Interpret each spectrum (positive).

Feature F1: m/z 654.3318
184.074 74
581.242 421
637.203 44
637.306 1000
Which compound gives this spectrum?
Tentatively CC(C)(C)c1ccc(OP2(=O)OCC3(CO2)COP(=O)(Oc2ccc(C(C)(C)C)cc2C(C)(C)C)OC3)c(C(C)(C)C)c1 (C33H50O8P2, [M+NH4]+). A better scan would help confirm this. (p = 0.58). Retention time: 21.4 min.
Structure candidates for C33H50O8P2 [M+NH4]+, most likely first: CC(C)(C)c1ccc(OP2(=O)OCC3(CO2)COP(=O)(Oc2ccc(C(C)(C)C)cc2C(C)(C)C)OC3)c(C(C)(C)C)c1: 0.58; something else: 0.42
Assigned peaks: 637.306: C33H51O8P2+ loss of NH3

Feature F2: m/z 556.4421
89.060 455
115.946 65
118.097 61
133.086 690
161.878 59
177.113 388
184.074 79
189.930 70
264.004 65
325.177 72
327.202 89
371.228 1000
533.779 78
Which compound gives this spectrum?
Likely Octaethylene glycol monododecyl ether, CCCCCCCCCCCCOCCOCCOCCOCCOCCOCCOCCOCCO or a close isomer (C28H58O9, [M+NH4]+). (p = 0.73). Retention time: 21.4 min.
Structure candidates for C28H58O9 [M+NH4]+, most likely first: Octaethylene glycol monododecyl ether, CCCCCCCCCCCCOCCOCCOCCOCCOCCOCCOCCOCCO: 0.73; something else: 0.27
Assigned peaks: 371.228: C16H35O9+; 327.202: C14H31O8+; 177.113: C8H17O4+; 133.086: C6H13O3+; 89.060: C4H9O2+

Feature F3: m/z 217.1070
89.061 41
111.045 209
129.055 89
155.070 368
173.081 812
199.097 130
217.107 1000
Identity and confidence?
Tentatively Lactone G (AA-DEG), O=C1CCCCC(=O)OCCOCCO1 (C10H16O5, [M+H]+). A better scan would help confirm this. (p = 0.58). Retention time: 21.4 min.
Structure candidates for C10H16O5 [M+H]+, most likely first: Lactone G (AA-DEG), O=C1CCCCC(=O)OCCOCCO1: 0.58; something else: 0.42
Assigned peaks: 217.107: C10H17O5+ (precursor); 199.097: C10H15O4+ loss of H2O; 173.081: C8H13O4+ loss of C2H4O; 155.070: C8H11O3+ loss of C2H6O2; 129.055: C6H9O3+ loss of C4H8O2; 111.045: C6H7O2+; 89.061: C4H9O2+

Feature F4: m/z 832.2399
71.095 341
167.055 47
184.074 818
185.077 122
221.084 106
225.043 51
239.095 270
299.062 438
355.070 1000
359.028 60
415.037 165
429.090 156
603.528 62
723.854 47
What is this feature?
Likely siloxane background ion. (p = 0.95). Retention time: 21.5 min.

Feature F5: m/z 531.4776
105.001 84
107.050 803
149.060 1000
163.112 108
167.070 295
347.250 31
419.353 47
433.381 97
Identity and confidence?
Likely Irganox 1076, CCCCCCCCCCCCCCCCCCOC(=O)CCc1cc(C(C)(C)C)c(O)c(C(C)(C)C)c1 or a close isomer (C35H62O3, [M+H]+). Class: Fatty Acyls. (p = 0.75). Retention time: 21.5 min.
Structure candidates for C35H62O3 [M+H]+, most likely first: Irganox 1076, CCCCCCCCCCCCCCCCCCOC(=O)CCc1cc(C(C)(C)C)c(O)c(C(C)(C)C)c1: 0.75; octadecyl 3-[3,5-di(butan-2-yl)-4-hydroxyphenyl]propanoate, CCCCCCCCCCCCCCCCCCOC(=O)CCc1cc(C(C)CC)c(O)c(C(C)CC)c1: 0.04; something else: 0.21
Assigned peaks: 419.353: C27H47O3+; 167.070: C9H11O3+; 163.112: C11H15O+; 149.060: C9H9O2+; 107.050: C7H7O+

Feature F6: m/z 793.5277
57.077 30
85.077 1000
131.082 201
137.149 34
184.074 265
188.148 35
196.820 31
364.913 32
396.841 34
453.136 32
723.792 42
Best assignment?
Low-mass fragments fit 131.082 C5H11N2O2+, 85.077 C4H9N2+. Retention time: 21.5 min.

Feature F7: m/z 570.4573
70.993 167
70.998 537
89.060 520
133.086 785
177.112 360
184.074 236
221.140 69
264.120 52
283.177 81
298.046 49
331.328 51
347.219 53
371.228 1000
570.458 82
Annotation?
Likely formula C29H60O9 ([M+NH4]+, ion C29H64NO9+). (p = 0.84). Retention time: 21.5 min.
Structure candidates for C29H60O9 [M+NH4]+, most likely first: CCCCCCCCCCCC(C)OCCOCCOCCOCCOCCOCCOCCOCCO: 0.32; CCCCCCCCCCCCCOCCOCCOCCOCCOCCOCCOCCOCCO: 0.04; CCCCCCCCCCC(CC)OCCOCCOCCOCCOCCOCCOCCOCCO (in silico): 0.03; something else: 0.61
Assigned peaks: 570.458: C29H64NO9+ (precursor); 371.228: C16H35O9+; 221.140: C10H21O5+; 177.112: C8H17O4+; 133.086: C6H13O3+; 89.060: C4H9O2+

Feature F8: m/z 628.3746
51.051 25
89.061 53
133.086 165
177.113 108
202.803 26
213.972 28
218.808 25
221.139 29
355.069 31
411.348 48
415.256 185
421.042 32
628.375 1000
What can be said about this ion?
Composition C38H50N3O5+; not identified further. A better scan would help confirm this. Retention time: 21.5 min.

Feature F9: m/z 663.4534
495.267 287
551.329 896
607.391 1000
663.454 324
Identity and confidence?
Likely Tris(2,4-di-tert-butylphenyl)phosphate, CC(C)(C)c1ccc(OP(=O)(Oc2ccc(C(C)(C)C)cc2C(C)(C)C)Oc2ccc(C(C)(C)C)cc2C(C)(C)C)c(C(C)(C)C)c1 (C42H63O4P, [M+H]+). Class: Organic phosphoric acids and derivatives. (p = 0.78). Retention time: 21.5 min.
Structure candidates for C42H63O4P [M+H]+, most likely first: Tris(2,4-di-tert-butylphenyl)phosphate, CC(C)(C)c1ccc(OP(=O)(Oc2ccc(C(C)(C)C)cc2C(C)(C)C)Oc2ccc(C(C)(C)C)cc2C(C)(C)C)c(C(C)(C)C)c1: 0.78; something else: 0.22
Assigned peaks: 663.454: C42H64O4P+ (precursor); 607.391: C38H56O4P+ loss of C4H8; 551.329: C34H48O4P+; 495.267: C30H40O4P+

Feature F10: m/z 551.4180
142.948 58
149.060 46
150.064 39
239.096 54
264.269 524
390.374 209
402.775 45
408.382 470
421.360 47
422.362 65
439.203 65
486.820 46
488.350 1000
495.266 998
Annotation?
Tentative composition C28H60N2O6P+. (p = 0.63). Retention time: 21.6 min.
Assigned peaks: 488.350: C26H51NO5P+ loss of C2H9NO; 390.374: C26H48NO+; 264.269: C18H34N+; 149.060: C9H9O2+

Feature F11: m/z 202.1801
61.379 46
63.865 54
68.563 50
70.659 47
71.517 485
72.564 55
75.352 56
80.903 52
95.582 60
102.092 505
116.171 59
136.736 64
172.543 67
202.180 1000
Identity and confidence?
Composition C11H24NO2+; not identified further. A better scan would help confirm this. Retention time: 21.6 min.

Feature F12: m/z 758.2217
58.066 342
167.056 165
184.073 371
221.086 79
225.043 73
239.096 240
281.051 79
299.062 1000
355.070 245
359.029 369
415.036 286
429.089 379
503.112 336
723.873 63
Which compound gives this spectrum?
Likely siloxane background ion. (p = 0.95). Retention time: 21.6 min.

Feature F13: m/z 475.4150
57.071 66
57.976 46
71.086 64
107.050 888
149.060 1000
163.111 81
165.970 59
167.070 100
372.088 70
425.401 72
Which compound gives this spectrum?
Likely octadecyl 3-(3-tert-butyl-4-hydroxyphenyl)propanoate, CCCCCCCCCCCCCCCCCCOC(=O)CCc1ccc(O)c(C(C)(C)C)c1 or a close isomer (C31H54O3, [M+H]+). (p = 0.71). Retention time: 21.7 min.
Structure candidates for C31H54O3 [M+H]+, most likely first: octadecyl 3-(3-tert-butyl-4-hydroxyphenyl)propanoate, CCCCCCCCCCCCCCCCCCOC(=O)CCc1ccc(O)c(C(C)(C)C)c1: 0.71; tetradecyl 3-(3,5-ditert-butyl-4-hydroxyphenyl)propanoate, CCCCCCCCCCCCCCOC(=O)CCc1cc(C(C)(C)C)c(O)c(C(C)(C)C)c1: 0.04; something else: 0.25
Assigned peaks: 425.401: C27H53O3+ loss of C4H2; 167.070: C9H11O3+; 163.111: C11H15O+; 149.060: C9H9O2+; 107.050: C7H7O+; 71.086: C5H11+; 57.071: C4H9+

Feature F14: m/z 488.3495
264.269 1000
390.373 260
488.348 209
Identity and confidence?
Likely the lipid CerP 26:1;O2 (C26H52NO6P, [M+H-H2O]+). (p = 0.87). Retention time: 21.7 min.
Assigned peaks: 488.348: C26H51NO5P+ (precursor); 390.373: C26H48NO+ loss of H3PO4; 264.269: C18H34N+

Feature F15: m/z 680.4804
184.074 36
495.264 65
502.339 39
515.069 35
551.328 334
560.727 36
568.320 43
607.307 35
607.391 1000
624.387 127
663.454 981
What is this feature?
Tentatively Tris(2,4-di-tert-butylphenyl)phosphate, CC(C)(C)c1ccc(OP(=O)(Oc2ccc(C(C)(C)C)cc2C(C)(C)C)Oc2ccc(C(C)(C)C)cc2C(C)(C)C)c(C(C)(C)C)c1 (C42H63O4P, [M+NH4]+). A better scan would help confirm this. (p = 0.67). Retention time: 21.8 min.
Structure candidates for C42H63O4P [M+NH4]+, most likely first: Tris(2,4-di-tert-butylphenyl)phosphate, CC(C)(C)c1ccc(OP(=O)(Oc2ccc(C(C)(C)C)cc2C(C)(C)C)Oc2ccc(C(C)(C)C)cc2C(C)(C)C)c(C(C)(C)C)c1: 0.67; something else: 0.33
Assigned peaks: 663.454: C42H64O4P+ loss of NH3; 607.391: C38H56O4P+ loss of C4H11N; 551.328: C34H48O4P+

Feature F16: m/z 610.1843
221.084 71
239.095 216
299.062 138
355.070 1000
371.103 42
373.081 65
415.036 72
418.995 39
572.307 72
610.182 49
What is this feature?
Likely siloxane background ion. (p = 0.95). Retention time: 21.8 min.

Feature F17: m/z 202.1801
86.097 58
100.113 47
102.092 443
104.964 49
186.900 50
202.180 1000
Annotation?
Composition C11H24NO2+; not identified further. (p = 1.00). Retention time: 21.8 min.
Structure candidates for C11H20O2 [M+NH4]+, most likely first: Cyclohexyl isovalerate, CC(C)CC(=O)OC1CCCCC1: 0.27; something else: 0.73
Assigned peaks: 202.180: C11H24NO2+ (precursor); 102.092: C5H12NO+; 100.113: C6H14N+; 86.097: C5H12N+

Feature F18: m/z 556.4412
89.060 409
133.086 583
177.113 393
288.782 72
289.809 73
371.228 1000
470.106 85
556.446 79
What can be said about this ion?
Likely Octaethylene glycol monododecyl ether, CCCCCCCCCCCCOCCOCCOCCOCCOCCOCCOCCOCCO or a close isomer (C28H58O9, [M+NH4]+). Class: Organooxygen compounds. (p = 0.74). Retention time: 21.8 min.
Structure candidates for C28H58O9 [M+NH4]+, most likely first: Octaethylene glycol monododecyl ether, CCCCCCCCCCCCOCCOCCOCCOCCOCCOCCOCCOCCO: 0.74; something else: 0.26
Assigned peaks: 556.446: C28H62NO9+ (precursor); 371.228: C16H35O9+; 177.113: C8H17O4+; 133.086: C6H13O3+; 89.060: C4H9O2+

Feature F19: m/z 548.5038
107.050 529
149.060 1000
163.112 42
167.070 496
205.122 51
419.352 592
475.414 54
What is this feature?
Likely Irganox 1076, CCCCCCCCCCCCCCCCCCOC(=O)CCc1cc(C(C)(C)C)c(O)c(C(C)(C)C)c1 or a close isomer (C35H62O3, [M+NH4]+). Class: Fatty Acyls. (p = 0.73). Retention time: 21.9 min.
Structure candidates for C35H62O3 [M+NH4]+, most likely first: Irganox 1076, CCCCCCCCCCCCCCCCCCOC(=O)CCc1cc(C(C)(C)C)c(O)c(C(C)(C)C)c1: 0.73; octadecyl 3-(2,3-ditert-butyl-4-hydroxyphenyl)propanoate, CCCCCCCCCCCCCCCCCCOC(=O)CCc1ccc(O)c(C(C)(C)C)c1C(C)(C)C: 0.05; something else: 0.22
Assigned peaks: 475.414: C31H55O3+ loss of C4H11N; 419.352: C27H47O3+; 205.122: C13H17O2+; 167.070: C9H11O3+; 163.112: C11H15O+; 149.060: C9H9O2+; 107.050: C7H7O+

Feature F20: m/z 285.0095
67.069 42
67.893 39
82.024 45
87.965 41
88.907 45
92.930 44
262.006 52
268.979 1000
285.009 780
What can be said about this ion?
Likely inorganic or metal-containing ion. (p = 0.65). Retention time: 21.9 min.

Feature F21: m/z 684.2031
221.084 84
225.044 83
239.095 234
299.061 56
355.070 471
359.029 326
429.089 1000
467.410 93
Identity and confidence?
Likely siloxane background ion. (p = 0.95). Retention time: 22.0 min.

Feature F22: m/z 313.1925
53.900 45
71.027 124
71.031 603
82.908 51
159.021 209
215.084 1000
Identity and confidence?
Tentative composition C17H30O3P+. A better scan would help confirm this. (p = 0.73). Retention time: 22.0 min.
Assigned peaks: 215.084: C10H16O3P+ loss of C7H14; 159.021: C6H8O3P+

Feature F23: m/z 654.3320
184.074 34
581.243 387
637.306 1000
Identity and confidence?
Tentatively CC(C)(C)c1ccc(OP2(=O)OCC3(CO2)COP(=O)(Oc2ccc(C(C)(C)C)cc2C(C)(C)C)OC3)c(C(C)(C)C)c1 (C33H50O8P2, [M+NH4]+). A better scan would help confirm this. (p = 0.57). Retention time: 22.0 min.
Structure candidates for C33H50O8P2 [M+NH4]+, most likely first: CC(C)(C)c1ccc(OP2(=O)OCC3(CO2)COP(=O)(Oc2ccc(C(C)(C)C)cc2C(C)(C)C)OC3)c(C(C)(C)C)c1: 0.57; something else: 0.43
Assigned peaks: 637.306: C33H51O8P2+ loss of NH3; 581.243: C29H43O8P2+ loss of C4H11N

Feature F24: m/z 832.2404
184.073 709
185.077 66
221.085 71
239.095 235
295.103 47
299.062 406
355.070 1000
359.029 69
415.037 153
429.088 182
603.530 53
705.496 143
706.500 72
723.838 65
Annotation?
Likely siloxane background ion. (p = 0.95). Retention time: 22.0 min.

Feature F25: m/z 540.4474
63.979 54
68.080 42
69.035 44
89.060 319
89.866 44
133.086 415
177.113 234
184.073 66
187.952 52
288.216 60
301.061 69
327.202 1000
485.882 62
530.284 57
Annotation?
[M+NH4]+ of C28H58O8; a weak lead is CCCCCCCCCCCCCCOCCOCCOCCOCCOCCOCCOCCO or something close to it. Class: Organooxygen compounds. (p = 0.57). Retention time: 22.0 min.
Structure candidates for C28H58O8 [M+NH4]+, most likely first: CCCCCCCCCCCCCCOCCOCCOCCOCCOCCOCCOCCO: 0.57; something else: 0.43
Assigned peaks: 327.202: C14H31O8+

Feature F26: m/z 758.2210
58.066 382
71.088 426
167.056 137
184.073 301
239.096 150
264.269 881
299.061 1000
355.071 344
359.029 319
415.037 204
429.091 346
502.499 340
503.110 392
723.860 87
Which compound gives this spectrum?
Likely siloxane background ion. A better scan would help confirm this. (p = 0.93). Retention time: 22.1 min.

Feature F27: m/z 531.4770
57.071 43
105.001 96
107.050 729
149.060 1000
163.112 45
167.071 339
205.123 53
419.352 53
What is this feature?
Likely Irganox 1076, CCCCCCCCCCCCCCCCCCOC(=O)CCc1cc(C(C)(C)C)c(O)c(C(C)(C)C)c1 or a close isomer (C35H62O3, [M+H]+). (p = 0.76). Retention time: 22.1 min.
Structure candidates for C35H62O3 [M+H]+, most likely first: Irganox 1076, CCCCCCCCCCCCCCCCCCOC(=O)CCc1cc(C(C)(C)C)c(O)c(C(C)(C)C)c1: 0.76; octadecyl 3-[3,5-di(butan-2-yl)-4-hydroxyphenyl]propanoate, CCCCCCCCCCCCCCCCCCOC(=O)CCc1cc(C(C)CC)c(O)c(C(C)CC)c1: 0.04; something else: 0.20
Assigned peaks: 419.352: C27H47O3+; 205.123: C13H17O2+; 167.071: C9H11O3+; 163.112: C11H15O+; 149.060: C9H9O2+; 107.050: C7H7O+; 57.071: C4H9+

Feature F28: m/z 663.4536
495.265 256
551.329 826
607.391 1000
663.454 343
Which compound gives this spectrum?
Likely Tris(2,4-di-tert-butylphenyl)phosphate, CC(C)(C)c1ccc(OP(=O)(Oc2ccc(C(C)(C)C)cc2C(C)(C)C)Oc2ccc(C(C)(C)C)cc2C(C)(C)C)c(C(C)(C)C)c1 (C42H63O4P, [M+H]+). (p = 0.78). Retention time: 22.1 min.
Structure candidates for C42H63O4P [M+H]+, most likely first: Tris(2,4-di-tert-butylphenyl)phosphate, CC(C)(C)c1ccc(OP(=O)(Oc2ccc(C(C)(C)C)cc2C(C)(C)C)Oc2ccc(C(C)(C)C)cc2C(C)(C)C)c(C(C)(C)C)c1: 0.78; something else: 0.22
Assigned peaks: 663.454: C42H64O4P+ (precursor); 607.391: C38H56O4P+ loss of C4H8; 551.329: C34H48O4P+; 495.265: C30H40O4P+

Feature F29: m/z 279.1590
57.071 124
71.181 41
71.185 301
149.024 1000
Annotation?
Likely formula C16H22O4 ([M+H]+, ion C16H23O4+). Class: Benzene and substituted derivatives. A better scan would help confirm this. (p = 0.89). Retention time: 22.2 min.
Structure candidates for C16H22O4 [M+H]+, most likely first: Dibutyl phthalate, CCCCOC(=O)c1ccccc1C(=O)OCCCC: 0.30; Diisobutyl phthalate, CC(C)COC(=O)c1ccccc1C(=O)OCC(C)C: 0.12; MEHP, CCCCC(CC)COC(=O)c1ccccc1C(=O)O: 0.05; something else: 0.53
Assigned peaks: 149.024: C8H5O3+; 57.071: C4H9+

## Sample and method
Instrument: Q Exactive
Study design: LC-MS/MS data from mouse whole brain lipid extracts and lipid standard mixes were acquired to support FDR-controlled metabolite annotation for imaging mass spectrometry. The runs differ mainly in collision energy and sample type (brain extract vs standard mix).
Material: lipid standard mix
Method: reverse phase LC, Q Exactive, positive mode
Run type: standard
Dataset: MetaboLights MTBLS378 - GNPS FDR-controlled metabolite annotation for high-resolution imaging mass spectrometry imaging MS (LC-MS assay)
